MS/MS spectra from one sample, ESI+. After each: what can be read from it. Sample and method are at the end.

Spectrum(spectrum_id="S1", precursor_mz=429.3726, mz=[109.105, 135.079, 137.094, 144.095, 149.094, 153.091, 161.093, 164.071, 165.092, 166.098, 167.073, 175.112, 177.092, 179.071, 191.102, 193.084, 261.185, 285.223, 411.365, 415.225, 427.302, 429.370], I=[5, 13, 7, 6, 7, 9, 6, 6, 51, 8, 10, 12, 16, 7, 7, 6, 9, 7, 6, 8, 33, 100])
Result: Ion formula C29H49O2+; adduct and structure open. It comes off at 9.1 min.

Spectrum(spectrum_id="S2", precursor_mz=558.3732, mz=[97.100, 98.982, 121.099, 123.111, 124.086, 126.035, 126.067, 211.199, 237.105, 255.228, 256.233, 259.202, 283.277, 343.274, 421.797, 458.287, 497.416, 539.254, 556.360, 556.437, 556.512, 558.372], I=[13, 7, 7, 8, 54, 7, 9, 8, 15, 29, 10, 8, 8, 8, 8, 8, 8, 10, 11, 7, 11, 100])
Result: By mass alone: 124.086 C6H10N3+. It comes off at 9.1 min.

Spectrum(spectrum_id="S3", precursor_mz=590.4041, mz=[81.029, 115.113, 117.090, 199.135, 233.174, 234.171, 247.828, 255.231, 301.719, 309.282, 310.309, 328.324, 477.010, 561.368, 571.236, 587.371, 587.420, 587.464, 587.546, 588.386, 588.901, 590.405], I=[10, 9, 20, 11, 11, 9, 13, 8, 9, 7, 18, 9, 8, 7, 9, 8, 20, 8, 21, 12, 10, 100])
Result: Ion formula probably C32H57NNaO7+. Another ion of the same compound would help confirm this. It comes off at 9.0 min.

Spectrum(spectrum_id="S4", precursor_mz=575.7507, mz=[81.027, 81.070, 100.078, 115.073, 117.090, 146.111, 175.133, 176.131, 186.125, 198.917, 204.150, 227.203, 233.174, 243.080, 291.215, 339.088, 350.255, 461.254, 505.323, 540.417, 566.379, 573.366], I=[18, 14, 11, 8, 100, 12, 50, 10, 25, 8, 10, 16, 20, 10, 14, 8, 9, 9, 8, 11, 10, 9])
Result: By mass alone: 81.070 C6H9+. It comes off at 8.9 min.

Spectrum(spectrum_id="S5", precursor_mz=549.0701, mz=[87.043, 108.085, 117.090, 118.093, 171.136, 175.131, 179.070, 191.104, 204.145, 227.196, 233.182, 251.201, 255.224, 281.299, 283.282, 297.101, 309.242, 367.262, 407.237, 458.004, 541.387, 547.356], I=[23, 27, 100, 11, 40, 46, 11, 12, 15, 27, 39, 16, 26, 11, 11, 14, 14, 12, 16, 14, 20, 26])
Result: Precursor loses C3H9NO2 to 458.004. By mass alone: 87.043 C4H7O2+. It comes off at 8.8 min.

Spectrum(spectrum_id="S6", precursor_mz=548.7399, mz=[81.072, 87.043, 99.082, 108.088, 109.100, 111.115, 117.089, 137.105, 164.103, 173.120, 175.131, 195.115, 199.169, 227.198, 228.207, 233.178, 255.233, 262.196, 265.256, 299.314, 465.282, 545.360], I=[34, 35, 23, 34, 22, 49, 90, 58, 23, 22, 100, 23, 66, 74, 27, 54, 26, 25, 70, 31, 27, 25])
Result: By mass alone: 109.100 C8H13+, 87.043 C4H7O2+. It comes off at 8.8 min.

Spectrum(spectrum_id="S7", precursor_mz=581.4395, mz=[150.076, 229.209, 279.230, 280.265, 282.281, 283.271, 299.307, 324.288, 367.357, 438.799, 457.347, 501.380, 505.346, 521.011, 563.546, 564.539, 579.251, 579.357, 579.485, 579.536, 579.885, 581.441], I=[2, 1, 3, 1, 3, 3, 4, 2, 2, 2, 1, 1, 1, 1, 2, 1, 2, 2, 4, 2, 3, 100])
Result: Ion formula probably C32H62NaO7+. This scan alone may not settle the call. It comes off at 9.2 min.

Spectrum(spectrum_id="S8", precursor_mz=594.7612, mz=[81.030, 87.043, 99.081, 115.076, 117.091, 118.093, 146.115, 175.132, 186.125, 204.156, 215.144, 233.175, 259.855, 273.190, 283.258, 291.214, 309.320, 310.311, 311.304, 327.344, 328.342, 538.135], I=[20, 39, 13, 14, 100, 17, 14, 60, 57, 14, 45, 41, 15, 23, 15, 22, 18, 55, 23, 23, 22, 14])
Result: By mass alone: 117.091 C6H13O2+, 99.081 C6H11O+, 87.043 C4H7O2+. It comes off at 9.1 min.

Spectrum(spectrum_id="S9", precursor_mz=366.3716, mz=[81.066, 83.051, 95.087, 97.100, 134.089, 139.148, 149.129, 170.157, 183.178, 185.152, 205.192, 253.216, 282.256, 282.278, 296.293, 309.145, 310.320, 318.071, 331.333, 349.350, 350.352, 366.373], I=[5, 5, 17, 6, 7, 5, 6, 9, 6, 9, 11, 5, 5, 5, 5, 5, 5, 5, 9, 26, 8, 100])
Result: Ion formula probably C24H48NO+. It comes off at 8.9 min.

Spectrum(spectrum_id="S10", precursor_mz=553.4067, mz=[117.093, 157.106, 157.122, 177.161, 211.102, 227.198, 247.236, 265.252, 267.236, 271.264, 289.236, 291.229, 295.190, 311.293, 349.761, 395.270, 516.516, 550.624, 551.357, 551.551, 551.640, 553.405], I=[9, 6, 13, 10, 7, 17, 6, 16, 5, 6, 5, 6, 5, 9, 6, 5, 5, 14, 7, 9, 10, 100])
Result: Ion formula probably C30H58NaO7+. Another ion of the same compound would help confirm this. It comes off at 8.7 min.

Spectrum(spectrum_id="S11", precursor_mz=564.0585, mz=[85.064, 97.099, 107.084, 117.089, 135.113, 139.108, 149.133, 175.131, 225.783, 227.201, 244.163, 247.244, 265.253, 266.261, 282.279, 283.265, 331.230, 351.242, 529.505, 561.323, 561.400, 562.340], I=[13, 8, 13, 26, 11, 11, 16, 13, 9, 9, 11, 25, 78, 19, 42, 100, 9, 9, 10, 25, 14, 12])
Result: Unknown. It comes off at 8.8 min.

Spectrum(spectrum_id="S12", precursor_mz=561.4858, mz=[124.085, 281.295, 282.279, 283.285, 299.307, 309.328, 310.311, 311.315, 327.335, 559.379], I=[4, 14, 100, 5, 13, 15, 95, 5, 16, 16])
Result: Ion formula probably C36H65O4+. This scan alone may not settle the call. Some main peaks are unassigned, so the spectrum may be mixed. It comes off at 9.2 min.

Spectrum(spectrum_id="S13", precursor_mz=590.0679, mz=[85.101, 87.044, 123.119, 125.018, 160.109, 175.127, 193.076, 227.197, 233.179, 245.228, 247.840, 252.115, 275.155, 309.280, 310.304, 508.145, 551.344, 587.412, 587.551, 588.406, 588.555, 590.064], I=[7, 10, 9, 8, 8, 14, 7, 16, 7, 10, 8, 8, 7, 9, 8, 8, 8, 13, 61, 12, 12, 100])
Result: Reads as inorganic or metal-containing ion. This scan alone may not settle the call. (p = 0.74). It comes off at 9.0 min.

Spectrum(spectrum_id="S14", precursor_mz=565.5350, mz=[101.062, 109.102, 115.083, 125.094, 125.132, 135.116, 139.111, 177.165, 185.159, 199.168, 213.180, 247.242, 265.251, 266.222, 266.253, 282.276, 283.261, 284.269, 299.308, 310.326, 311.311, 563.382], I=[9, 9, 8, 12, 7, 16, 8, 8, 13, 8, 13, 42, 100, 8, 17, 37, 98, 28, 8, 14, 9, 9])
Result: By mass alone: 135.116 C10H15+, 125.132 C9H17+, 109.102 C8H13+. It comes off at 8.8 min.

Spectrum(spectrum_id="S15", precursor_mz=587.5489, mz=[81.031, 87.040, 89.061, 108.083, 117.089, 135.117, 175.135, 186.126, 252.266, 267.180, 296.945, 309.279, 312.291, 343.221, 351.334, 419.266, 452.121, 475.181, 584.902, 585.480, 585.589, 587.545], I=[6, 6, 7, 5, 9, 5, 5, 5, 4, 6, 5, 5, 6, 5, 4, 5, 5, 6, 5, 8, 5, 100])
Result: Ion formula probably C36H72N2NaO2+. Another ion of the same compound would help confirm this. It comes off at 9.0 min.

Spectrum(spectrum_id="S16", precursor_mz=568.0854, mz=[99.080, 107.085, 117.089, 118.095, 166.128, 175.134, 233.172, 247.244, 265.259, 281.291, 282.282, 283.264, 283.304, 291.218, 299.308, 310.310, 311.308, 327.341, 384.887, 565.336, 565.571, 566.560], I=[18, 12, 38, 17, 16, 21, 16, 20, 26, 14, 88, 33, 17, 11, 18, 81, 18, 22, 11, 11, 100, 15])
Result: By mass alone: 107.085 C8H11+. It comes off at 8.9 min.

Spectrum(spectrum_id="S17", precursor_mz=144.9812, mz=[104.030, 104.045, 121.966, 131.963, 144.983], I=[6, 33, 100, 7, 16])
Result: Reads as inorganic or metal-containing ion. (p = 0.80). It comes off at 8.9 min.

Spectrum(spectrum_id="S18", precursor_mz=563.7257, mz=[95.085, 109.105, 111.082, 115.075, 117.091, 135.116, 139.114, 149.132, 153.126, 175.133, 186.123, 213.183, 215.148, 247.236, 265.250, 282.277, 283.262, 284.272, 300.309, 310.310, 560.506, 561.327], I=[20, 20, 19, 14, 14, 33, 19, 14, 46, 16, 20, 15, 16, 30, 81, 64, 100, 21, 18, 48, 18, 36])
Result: By mass alone: 149.132 C11H17+, 135.116 C10H15+, 95.085 C7H11+. It comes off at 8.8 min.

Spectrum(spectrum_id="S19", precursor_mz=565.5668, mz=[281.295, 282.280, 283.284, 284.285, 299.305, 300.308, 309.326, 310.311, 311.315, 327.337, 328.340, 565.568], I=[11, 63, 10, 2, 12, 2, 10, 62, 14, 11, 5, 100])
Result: Likely N-[2-(hexadecanoylamino)ethyl]octadecanamide, CCCCCCCCCCCCCCCCCC(=O)NCCNC(=O)CCCCCCCCCCCCCCC or a close isomer (C36H72N2O2, [M+H]+). (p = 0.73). It comes off at 9.1 min.
Candidates for C36H72N2O2 [M+H]+, with the chance of each: N-[2-(hexadecanoylamino)ethyl]octadecanamide, CCCCCCCCCCCCCCCCCC(=O)NCCNC(=O)CCCCCCCCCCCCCCC 73%; other 27%
Assigned peaks: 281.295: C18H37N2+; 282.280: C18H36NO+; 299.305: C18H39N2O+; 309.326: C20H41N2+; 310.311: C20H40NO+; 327.337: C20H43N2O+; 565.568: C36H73N2O2+ (precursor)

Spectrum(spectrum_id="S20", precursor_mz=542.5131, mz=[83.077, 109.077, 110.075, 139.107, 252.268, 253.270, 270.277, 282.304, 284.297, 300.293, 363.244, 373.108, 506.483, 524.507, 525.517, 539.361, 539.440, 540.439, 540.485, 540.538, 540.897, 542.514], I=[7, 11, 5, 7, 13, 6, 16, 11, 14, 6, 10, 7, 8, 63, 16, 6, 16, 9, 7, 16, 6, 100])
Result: Ion formula C33H68NO4+; adduct and structure open. It comes off at 9.2 min.

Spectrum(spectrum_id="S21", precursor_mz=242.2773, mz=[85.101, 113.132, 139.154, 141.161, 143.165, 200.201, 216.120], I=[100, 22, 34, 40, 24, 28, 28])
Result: Unassigned. It comes off at 8.9 min.

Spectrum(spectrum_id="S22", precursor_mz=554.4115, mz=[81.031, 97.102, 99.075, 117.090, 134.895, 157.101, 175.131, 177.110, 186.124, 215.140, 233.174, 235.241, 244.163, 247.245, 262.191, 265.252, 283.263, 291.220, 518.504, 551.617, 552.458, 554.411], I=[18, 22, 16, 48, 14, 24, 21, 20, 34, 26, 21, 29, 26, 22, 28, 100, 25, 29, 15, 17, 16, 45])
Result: By mass alone: 157.101 C12H13+, 97.102 C7H13+. It comes off at 8.8 min.

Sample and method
Sample origin: Homo sapiens
Instrument: maXis
Study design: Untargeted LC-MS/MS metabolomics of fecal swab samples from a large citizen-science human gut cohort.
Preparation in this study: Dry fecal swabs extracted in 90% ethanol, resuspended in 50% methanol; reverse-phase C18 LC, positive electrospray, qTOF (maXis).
Clinical group: healthy
Extract: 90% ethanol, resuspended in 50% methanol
Material: feces
Project: AmericanGut3K dataset
Keywords: Fecal
